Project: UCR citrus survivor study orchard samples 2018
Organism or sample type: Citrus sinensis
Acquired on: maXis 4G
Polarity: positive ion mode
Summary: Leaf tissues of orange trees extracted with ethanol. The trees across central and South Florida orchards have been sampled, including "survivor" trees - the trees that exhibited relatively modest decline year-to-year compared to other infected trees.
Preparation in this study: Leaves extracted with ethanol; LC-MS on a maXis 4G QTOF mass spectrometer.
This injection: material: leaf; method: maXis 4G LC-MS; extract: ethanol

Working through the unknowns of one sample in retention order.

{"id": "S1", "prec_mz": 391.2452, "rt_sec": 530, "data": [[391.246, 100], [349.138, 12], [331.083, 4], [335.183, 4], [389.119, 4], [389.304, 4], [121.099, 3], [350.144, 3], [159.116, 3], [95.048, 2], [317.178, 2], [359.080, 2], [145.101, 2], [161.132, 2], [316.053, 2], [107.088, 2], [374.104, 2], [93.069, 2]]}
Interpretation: Best ion formula, uncertain: C21H36NaO5+.

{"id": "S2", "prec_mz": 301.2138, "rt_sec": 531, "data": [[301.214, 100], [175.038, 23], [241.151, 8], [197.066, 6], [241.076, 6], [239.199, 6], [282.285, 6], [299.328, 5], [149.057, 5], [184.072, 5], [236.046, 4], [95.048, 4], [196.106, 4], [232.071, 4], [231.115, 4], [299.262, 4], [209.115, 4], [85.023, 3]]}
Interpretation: Ion formula C18H30NaO2+; adduct and structure open. This ion alone may not settle the call.

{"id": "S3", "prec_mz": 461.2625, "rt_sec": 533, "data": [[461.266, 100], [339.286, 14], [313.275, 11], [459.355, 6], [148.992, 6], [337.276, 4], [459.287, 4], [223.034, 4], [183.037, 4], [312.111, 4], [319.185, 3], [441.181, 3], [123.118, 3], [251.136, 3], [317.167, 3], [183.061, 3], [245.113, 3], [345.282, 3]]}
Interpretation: Best ion formula, uncertain: C21H43NaO7P+. A better scan would help confirm this.
